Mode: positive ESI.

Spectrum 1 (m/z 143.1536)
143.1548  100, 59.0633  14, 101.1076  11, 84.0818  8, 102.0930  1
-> Likely formula C8H18N2 ([M+H]+, ion C8H19N2+). Class: Organonitrogen compounds. (p = 0.87). Eluted at 116 s.
Possible structures for C8H18N2 [M+H]+ (probability): N,N'-di(propan-2-yl)ethene-1,2-diamine, CC(C)NC=CNC(C)C: 6%; N,N'-di(propan-2-yl)ethanimidamide, CC(=NC(C)C)NC(C)C: 6%; something else: 88%

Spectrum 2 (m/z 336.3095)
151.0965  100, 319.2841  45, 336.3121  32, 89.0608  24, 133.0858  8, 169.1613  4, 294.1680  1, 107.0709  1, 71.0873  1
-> Likely Triethylene Glycol Monododecyl Ether, CCCCCCCCCCCCOCCOCCOCCO or a close isomer (C18H38O4, [M+NH4]+). Class: Organooxygen compounds. (p = 0.80). Eluted at 108 s.
Possible structures for C18H38O4 [M+NH4]+ (probability): Triethylene Glycol Monododecyl Ether, CCCCCCCCCCCCOCCOCCOCCO: 80%; 2-[2-[2-(10-methylundecoxy)ethoxy]ethoxy]ethanol, CC(C)CCCCCCCCCOCCOCCOCCO: 3%; something else: 17%

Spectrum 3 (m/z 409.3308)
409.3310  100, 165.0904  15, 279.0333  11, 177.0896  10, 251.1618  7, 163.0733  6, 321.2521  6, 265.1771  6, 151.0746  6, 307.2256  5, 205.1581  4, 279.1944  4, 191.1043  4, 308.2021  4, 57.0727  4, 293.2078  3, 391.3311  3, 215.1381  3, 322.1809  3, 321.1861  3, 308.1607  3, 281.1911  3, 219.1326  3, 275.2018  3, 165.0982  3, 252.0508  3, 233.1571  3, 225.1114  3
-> No confident match or formula. Eluted at 116 s.

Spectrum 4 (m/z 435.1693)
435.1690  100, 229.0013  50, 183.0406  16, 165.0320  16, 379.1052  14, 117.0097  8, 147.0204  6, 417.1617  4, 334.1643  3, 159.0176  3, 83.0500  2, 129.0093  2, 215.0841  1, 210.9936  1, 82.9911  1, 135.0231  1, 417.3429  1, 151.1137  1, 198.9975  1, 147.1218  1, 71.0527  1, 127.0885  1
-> Likely formula C19H32O7P2 ([M+H]+, ion C19H33O7P2+). Eluted at 111 s.

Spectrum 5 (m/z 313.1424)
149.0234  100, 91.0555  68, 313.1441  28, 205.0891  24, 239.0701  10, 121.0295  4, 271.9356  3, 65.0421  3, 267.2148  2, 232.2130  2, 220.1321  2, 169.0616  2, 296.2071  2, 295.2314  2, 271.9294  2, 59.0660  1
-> Ion formula probably C19H21O4+. The call may need more than this one scan. (p = 0.64). Eluted at 116 s.
Possible structures for C19H20O4 [M+H]+ (probability): Benzyl butyl phthalate, CCCCOC(=O)c1ccccc1C(=O)OCc1ccccc1: 48%; something else: 52%

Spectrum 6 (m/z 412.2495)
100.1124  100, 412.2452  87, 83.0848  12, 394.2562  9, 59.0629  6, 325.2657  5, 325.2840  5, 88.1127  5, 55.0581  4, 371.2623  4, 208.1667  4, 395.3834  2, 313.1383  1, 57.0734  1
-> Low-mass fragments fit 100.1124 C6H14N+, 88.1127 C5H14N+, 83.0848 C6H11+. Eluted at 119 s.

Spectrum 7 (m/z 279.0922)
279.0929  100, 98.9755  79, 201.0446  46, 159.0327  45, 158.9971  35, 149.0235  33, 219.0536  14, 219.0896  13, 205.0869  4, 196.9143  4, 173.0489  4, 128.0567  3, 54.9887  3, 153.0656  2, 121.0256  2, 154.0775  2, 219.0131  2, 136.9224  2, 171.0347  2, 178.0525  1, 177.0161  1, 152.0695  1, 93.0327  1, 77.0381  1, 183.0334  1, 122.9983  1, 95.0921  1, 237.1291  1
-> Ion formula C18H16OP+; adduct and structure open. Some main peaks are unassigned, so the spectrum may be mixed. Eluted at 118 s.

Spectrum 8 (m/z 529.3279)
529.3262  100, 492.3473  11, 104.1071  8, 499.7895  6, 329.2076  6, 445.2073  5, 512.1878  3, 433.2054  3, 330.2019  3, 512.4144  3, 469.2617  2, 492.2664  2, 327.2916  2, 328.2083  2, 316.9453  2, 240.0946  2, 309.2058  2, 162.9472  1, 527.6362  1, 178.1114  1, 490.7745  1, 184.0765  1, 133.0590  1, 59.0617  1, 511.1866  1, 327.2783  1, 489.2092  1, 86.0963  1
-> Low-mass fragments fit 104.1071 C5H14NO+, 86.0963 C5H12N+. Possible markers: 104.1071 (choline). Eluted at 119 s.

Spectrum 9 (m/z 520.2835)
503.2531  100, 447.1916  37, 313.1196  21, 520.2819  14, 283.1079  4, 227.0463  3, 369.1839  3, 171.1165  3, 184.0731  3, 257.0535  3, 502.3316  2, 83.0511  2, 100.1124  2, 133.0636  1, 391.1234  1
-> Ranked ion formulas (unconfirmed): C28H43NO6P+, score 0.12; C30H38N3O5+, score 0.09. Eluted at 119 s.

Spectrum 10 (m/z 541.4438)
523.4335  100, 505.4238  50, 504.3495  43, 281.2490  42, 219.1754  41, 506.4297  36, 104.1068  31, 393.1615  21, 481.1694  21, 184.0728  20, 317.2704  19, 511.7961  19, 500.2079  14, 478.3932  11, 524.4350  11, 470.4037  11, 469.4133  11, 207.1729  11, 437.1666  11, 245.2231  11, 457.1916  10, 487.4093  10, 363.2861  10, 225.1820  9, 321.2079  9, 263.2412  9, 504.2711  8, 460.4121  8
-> Neutral losses: H2O to 523.4335, 2 H2O to 505.4238. Low-mass fragments fit 104.1068 C5H14NO+. Possible markers: 104.1068 (choline). Eluted at 106 s.

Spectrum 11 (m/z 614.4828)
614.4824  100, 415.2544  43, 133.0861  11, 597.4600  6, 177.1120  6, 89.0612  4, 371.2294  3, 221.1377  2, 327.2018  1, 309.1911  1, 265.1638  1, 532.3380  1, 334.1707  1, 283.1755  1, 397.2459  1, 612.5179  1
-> Likely formula C31H64O10 ([M+NH4]+, ion C31H68NO10+). (p = 0.85). Eluted at 112 s.
Possible structures for C31H64O10 [M+NH4]+ (probability): CCCCCCCCCCCCCOCCOCCOCCOCCOCCOCCOCCOCCOCCO: 5%; CCCCCCCC(CCCCC)OCCOCCOCCOCCOCCOCCOCCOCCOCCO: 5%; CCCCCCCCCCCC(C)OCCOCCOCCOCCOCCOCCOCCOCCOCCO (in silico): 3%; something else: 87%

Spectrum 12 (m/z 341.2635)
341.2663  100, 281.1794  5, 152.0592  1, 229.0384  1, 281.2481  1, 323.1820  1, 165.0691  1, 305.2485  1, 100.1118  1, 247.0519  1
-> Ion formula probably C18H38NaO4+. Another ion of the same compound would help confirm this. Eluted at 109 s.

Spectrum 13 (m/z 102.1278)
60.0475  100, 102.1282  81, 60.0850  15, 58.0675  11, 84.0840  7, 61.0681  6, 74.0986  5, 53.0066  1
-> Ion formula probably C6H16N+. Eluted at 116 s.

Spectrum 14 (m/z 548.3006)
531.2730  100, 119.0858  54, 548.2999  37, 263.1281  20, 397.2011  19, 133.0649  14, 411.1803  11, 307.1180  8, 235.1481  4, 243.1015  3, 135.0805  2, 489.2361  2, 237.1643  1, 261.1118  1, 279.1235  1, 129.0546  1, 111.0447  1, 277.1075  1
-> Assigned ions: 531.2730 C33H39O6+, 397.2011 C24H29O5+, 263.1281 C15H19O4+, 119.0858 C9H11+. Likely formula C33H38O6 ([M+NH4]+, ion C33H42NO6+). (p = 0.90). Eluted at 121 s.

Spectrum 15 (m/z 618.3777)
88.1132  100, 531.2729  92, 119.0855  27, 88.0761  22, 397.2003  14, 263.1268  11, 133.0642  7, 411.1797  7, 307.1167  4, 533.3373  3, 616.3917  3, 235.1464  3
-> Ranked ion formulas (unconfirmed): C38H52NO6+, score 0.33. Low-mass fragments fit 119.0855 C9H11+, 88.1132 C5H14N+, 88.0761 C4H10NO+. Eluted at 122 s.

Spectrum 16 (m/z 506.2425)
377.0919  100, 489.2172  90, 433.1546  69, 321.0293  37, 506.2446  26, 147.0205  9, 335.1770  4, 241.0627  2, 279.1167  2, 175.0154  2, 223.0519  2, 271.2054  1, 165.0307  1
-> Likely formula C23H38O7P2 ([M+NH4]+, ion C23H42NO7P2+). (p = 0.81). Eluted at 121 s.
Possible structures for C23H38O7P2 [M+NH4]+ (probability): CC(C)(C)c1cc(C(C)(C)C)c(OP2OCC3(CO2)COP(=O)(O)OC3)c(C(C)(C)C)c1 (in silico): 18%; something else: 82%

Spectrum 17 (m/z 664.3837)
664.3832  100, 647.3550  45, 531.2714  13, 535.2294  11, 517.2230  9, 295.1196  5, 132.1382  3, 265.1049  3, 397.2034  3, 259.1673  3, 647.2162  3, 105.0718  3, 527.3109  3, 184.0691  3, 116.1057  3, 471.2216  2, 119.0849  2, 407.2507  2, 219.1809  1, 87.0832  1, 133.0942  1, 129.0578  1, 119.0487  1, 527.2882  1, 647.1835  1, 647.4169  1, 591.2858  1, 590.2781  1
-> Low-mass fragments fit 132.1382 C7H18NO+. Eluted at 122 s.

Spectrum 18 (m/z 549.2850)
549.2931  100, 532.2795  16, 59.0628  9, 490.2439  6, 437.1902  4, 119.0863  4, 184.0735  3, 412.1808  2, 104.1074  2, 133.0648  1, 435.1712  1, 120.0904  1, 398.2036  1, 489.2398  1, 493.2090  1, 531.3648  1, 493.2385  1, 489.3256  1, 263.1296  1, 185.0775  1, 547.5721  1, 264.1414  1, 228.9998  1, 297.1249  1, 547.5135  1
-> Low-mass fragments fit 119.0863 C9H11+, 104.1074 C5H14NO+. Eluted at 112 s.

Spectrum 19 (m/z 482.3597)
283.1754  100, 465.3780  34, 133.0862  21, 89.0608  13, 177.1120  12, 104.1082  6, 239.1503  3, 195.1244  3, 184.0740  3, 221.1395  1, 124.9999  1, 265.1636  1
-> Ion formula probably C24H53NO6P+. Eluted at 116 s.

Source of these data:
Sample origin: Homo sapiens
Run details: material: plasma; clinical group: scleroderma, high risk, borderline pulmonary pressures; method: reversed-phase LC-MS, positive mode, QTOF; treatment: rest
Dataset: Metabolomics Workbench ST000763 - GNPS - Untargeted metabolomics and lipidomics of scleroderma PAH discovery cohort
